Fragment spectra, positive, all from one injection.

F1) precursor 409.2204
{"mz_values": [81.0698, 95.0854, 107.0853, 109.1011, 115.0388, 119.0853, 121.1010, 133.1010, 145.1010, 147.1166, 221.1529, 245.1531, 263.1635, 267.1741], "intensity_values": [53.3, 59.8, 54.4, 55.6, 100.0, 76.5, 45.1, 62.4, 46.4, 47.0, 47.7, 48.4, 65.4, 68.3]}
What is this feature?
Best ion formula, uncertain: C22H33O7+. tR 338 s.
Peak formulas, by exact mass: 81.0698: C6H9+ | 95.0854: C7H11+ | 107.0853: C8H11+ | 109.1011: C8H13+ | 115.0388: C5H7O3+ | 119.0853: C9H11+ | 133.1010: C10H13+ | 145.1010: C11H13+ | 147.1166: C11H15+ | 221.1529: C14H21O2+ | 245.1531: C16H21O2+ | 263.1635: C16H23O3+ | 267.1741: C19H23O+

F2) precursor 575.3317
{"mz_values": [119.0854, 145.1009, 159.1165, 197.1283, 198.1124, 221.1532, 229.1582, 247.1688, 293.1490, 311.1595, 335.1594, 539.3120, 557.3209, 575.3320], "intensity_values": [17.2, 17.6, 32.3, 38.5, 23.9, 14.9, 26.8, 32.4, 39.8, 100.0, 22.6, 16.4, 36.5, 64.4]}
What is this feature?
Best ion formula, uncertain: C31H47N2O8+. tR 340 s.
Peak formulas, by exact mass: 119.0854: C9H11+ | 145.1009: C11H13+ | 159.1165: C12H15+ | 197.1283: C10H17N2O2+ | 198.1124: C10H16NO3+ | 221.1532: C14H21O2+ | 229.1582: C16H21O+ | 247.1688: C16H23O2+ | 293.1490: C15H21N2O4+ | 311.1595: C15H23N2O5+ | 335.1594: C17H23N2O5+ | 539.3120: C31H43N2O6+ (loss of 2 H2O) | 557.3209: C31H45N2O7+ (loss of H2O) | 575.3320: precursor

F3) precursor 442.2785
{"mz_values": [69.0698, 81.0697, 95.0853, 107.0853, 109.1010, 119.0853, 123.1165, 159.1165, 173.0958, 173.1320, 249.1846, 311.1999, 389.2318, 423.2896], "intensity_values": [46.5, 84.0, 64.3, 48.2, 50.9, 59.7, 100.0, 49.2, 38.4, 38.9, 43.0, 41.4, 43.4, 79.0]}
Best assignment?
Best ion formula, uncertain: C23H40NO7+. This ion alone may not settle the call. tR 357 s.
Peak formulas, by exact mass: 69.0698: C5H9+ | 81.0697: C6H9+ | 95.0853: C7H11+ | 107.0853: C8H11+ | 109.1010: C8H13+ | 119.0853: C9H11+ | 123.1165: C9H15+ | 159.1165: C12H15+ | 173.0958: C12H13O+ | 173.1320: C13H17+ | 249.1846: C16H25O2+ | 311.1999: C21H27O2+ | 389.2318: C23H33O5+ (loss of 2 H2O + NH3)

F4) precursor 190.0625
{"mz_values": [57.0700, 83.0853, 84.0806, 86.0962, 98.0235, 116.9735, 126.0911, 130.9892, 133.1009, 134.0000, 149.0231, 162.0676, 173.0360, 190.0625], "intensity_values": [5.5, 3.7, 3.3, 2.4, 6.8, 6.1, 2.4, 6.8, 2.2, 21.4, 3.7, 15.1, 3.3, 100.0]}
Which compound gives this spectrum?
C8H13ClNO2+; most likely C8H12ClNO2 as [M+H]+. No structure assigned. tR 373 s.
Peak formulas, by exact mass: 57.0700: C4H9+ | 83.0853: C6H11+ | 84.0806: C5H10N+ | 86.0962: C5H12N+ | 98.0235: C4H4NO2+ (loss of C4H9Cl) | 116.9735: C4H2ClO2+ (loss of C4H11N) | 126.0911: C7H12NO+ (loss of CHClO) | 130.9892: C5H4ClO2+ (loss of C3H9N) | 134.0000: C4H5ClNO2+ (loss of C4H8) | 162.0676: C7H13ClNO+ (loss of CO) | 173.0360: C8H10ClO2+ (loss of NH3) | 190.0625: precursor

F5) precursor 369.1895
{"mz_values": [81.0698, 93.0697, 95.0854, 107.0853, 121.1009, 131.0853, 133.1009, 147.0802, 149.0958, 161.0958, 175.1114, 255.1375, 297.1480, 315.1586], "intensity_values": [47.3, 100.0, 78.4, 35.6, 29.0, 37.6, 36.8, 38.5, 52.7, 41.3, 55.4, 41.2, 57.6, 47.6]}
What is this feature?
Best ion formula, uncertain: C19H29O7+. tR 408 s.
Peak formulas, by exact mass: 81.0698: C6H9+ | 93.0697: C7H9+ | 95.0854: C7H11+ | 107.0853: C8H11+ | 131.0853: C10H11+ | 133.1009: C10H13+ | 147.0802: C10H11O+ | 149.0958: C10H13O+ | 161.0958: C11H13O+ | 175.1114: C12H15O+ | 255.1375: C17H19O2+ | 297.1480: C19H21O3+ (loss of H8O4) | 315.1586: C19H23O4+ (loss of 3 H2O)

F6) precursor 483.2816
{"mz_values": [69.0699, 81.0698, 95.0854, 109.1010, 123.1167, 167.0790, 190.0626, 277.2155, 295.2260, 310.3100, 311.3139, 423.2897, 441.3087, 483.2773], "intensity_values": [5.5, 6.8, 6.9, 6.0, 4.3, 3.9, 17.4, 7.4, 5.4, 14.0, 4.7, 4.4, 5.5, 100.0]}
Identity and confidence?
Tentative formulas, best first: C26H40N2NaO5+ (78% of fragment height). Low-mass fragments fit 123.1167 C9H15+, 109.1010 C8H13+, 95.0854 C7H11+, 81.0698 C6H9+, 69.0699 C5H9+. tR 410 s.

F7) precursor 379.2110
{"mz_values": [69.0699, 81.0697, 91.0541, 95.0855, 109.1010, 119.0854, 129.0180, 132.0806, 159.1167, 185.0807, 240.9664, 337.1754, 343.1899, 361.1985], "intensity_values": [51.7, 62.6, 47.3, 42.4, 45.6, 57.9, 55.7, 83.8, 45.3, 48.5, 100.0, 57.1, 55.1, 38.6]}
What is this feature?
The ion is C21H31O6+. A better scan would help confirm this. tR 416 s.
Peak formulas, by exact mass: 69.0699: C5H9+ | 81.0697: C6H9+ | 91.0541: C7H7+ | 95.0855: C7H11+ | 109.1010: C8H13+ | 119.0854: C9H11+ | 129.0180: C5H5O4+ | 159.1167: C12H15+ | 185.0807: C9H13O4+ | 343.1899: C21H27O4+ (loss of 2 H2O)

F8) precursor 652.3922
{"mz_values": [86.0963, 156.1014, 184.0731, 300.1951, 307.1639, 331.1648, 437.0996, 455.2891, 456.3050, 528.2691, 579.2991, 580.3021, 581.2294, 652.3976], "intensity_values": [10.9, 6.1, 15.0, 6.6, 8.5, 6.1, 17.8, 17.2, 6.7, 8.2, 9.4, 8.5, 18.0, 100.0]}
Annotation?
Low-mass fragments fit 156.1014 C8H14NO2+, 86.0963 C5H12N+. tR 443 s.

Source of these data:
Source: Alternaria
MS platform: Q Exactive
Run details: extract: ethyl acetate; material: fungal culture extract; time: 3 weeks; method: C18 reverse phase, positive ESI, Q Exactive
Study: Chemical and Genetic Fungal Diversity
MassIVE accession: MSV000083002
